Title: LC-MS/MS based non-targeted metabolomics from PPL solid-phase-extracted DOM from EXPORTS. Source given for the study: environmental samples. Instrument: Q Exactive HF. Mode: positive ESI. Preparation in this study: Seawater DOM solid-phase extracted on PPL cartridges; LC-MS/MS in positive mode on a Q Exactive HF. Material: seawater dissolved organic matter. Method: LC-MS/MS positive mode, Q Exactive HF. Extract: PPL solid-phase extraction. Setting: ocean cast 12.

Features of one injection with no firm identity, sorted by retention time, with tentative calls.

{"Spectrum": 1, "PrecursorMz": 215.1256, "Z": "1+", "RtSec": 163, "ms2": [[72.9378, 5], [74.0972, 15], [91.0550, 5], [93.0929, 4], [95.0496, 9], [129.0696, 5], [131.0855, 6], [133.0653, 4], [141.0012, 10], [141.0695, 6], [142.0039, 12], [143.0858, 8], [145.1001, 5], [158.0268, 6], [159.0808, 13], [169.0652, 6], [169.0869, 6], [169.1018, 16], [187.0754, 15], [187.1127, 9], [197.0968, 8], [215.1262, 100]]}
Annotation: Ion formula probably C9H20NaO4+. Another ion of the same compound would help confirm this.

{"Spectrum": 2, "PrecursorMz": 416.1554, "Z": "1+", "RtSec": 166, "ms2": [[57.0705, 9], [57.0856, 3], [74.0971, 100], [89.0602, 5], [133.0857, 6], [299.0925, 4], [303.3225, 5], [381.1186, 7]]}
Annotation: Ion formula probably C18H26NO10+. A better scan would help confirm this.
Fragment ions: 57.0705: C4H9+; 89.0602: C4H9O2+; 133.0857: C6H13O3+; 299.0925: C17H15O5+; 381.1186: C18H21O9+

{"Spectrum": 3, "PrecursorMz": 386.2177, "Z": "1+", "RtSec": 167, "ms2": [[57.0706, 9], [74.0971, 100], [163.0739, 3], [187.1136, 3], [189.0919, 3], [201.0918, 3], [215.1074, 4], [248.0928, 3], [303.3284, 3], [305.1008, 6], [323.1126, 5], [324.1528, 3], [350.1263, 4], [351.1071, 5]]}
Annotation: Small ions: 74.0971 C4H12N+. Formula candidates: C19H32NO7+ (score 0.33, explains 37%). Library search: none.

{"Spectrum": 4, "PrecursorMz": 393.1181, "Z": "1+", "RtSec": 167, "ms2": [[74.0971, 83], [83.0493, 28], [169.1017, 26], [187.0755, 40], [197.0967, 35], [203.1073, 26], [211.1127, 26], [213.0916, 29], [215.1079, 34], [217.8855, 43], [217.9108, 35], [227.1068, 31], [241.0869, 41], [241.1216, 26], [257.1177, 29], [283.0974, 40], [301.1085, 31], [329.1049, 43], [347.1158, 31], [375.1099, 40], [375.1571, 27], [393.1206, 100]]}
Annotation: Ion formula probably C19H21O9+.
Fragment ions: 83.0493: C5H7O+; 169.1017: C13H13+; 187.0755: C12H11O2+; 197.0967: C14H13O+; 203.1073: C13H15O2+; 211.1127: C15H15O+; 213.0916: C14H13O2+; 215.1079: C14H15O2+; 227.1068: C15H15O2+; 241.0869: C15H13O3+; 257.1177: C16H17O3+; 283.0974: C17H15O4+; 301.1085: C17H17O5+; 393.1206: C19H21O9+ precursor

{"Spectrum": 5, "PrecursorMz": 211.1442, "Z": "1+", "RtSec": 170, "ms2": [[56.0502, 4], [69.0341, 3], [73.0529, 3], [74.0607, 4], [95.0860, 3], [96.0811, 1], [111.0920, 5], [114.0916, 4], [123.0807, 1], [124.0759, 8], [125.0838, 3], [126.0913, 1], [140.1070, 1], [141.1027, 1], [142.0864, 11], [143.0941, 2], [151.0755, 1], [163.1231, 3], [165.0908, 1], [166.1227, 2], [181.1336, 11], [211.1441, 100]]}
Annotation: Ion formula probably C11H19N2O2+.
Fragment ions: 56.0502: C3H6N+; 69.0341: C4H5O+; 74.0607: C3H8NO+; 95.0860: C7H11+; 96.0811: C6H10N+; 111.0920: C6H11N2+; 114.0916: C6H12NO+; 123.0807: C8H11O+; 124.0759: C7H10NO+; 126.0913: C7H12NO+; 140.1070: C8H14NO+; 141.1027: C7H13N2O+; 142.0864: C7H12NO2+; 151.0755: C9H11O2+; 163.1231: C10H15N2+; 165.0908: C10H13O2+; 166.1227: C10H16NO+; 181.1336: C10H17N2O+; 211.1441: C11H19N2O2+ precursor

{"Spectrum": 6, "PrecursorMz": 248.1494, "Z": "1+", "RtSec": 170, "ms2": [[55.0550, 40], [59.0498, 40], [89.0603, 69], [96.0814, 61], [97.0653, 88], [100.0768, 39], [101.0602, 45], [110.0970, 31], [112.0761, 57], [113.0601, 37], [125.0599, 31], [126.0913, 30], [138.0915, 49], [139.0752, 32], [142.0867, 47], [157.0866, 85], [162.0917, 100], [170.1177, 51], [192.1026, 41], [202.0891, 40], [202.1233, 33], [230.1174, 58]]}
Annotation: Likely formula C11H21NO5 ([M+H]+, ion C11H22NO5+).
Fragment ions: 55.0550: C4H7+; 59.0498: C3H7O+; 89.0603: C4H9O2+; 96.0814: C6H10N+; 97.0653: C6H9O+; 100.0768: C5H10NO+; 101.0602: C5H9O2+; 110.0970: C7H12N+; 112.0761: C6H10NO+; 113.0601: C6H9O2+; 125.0599: C7H9O2+; 126.0913: C7H12NO+; 138.0915: C8H12NO+; 139.0752: C8H11O2+; 142.0867: C7H12NO2+; 157.0866: C8H13O3+; 162.0917: C10H12NO+; 170.1177: C9H16NO2+

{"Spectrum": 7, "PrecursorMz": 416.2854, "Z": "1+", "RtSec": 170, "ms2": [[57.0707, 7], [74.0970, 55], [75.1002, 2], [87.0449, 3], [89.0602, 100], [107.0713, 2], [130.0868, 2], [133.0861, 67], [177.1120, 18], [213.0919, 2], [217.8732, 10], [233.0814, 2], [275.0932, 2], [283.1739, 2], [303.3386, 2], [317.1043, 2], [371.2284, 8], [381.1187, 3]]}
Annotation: Ion formula probably C18H42NO9+.
Fragment ions: 57.0707: C4H9+; 89.0602: C4H9O2+; 133.0861: C6H13O3+; 177.1120: C8H17O4+; 371.2284: C16H35O9+

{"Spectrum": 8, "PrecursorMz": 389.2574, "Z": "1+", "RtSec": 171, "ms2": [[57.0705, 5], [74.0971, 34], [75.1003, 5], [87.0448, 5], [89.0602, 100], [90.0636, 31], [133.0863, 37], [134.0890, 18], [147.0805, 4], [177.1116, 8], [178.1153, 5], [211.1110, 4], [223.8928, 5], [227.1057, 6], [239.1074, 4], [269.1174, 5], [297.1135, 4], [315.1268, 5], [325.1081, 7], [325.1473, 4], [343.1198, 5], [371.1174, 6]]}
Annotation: Ion formula probably C16H38NO9+. What was isolated is the M+1 isotope of that ion.
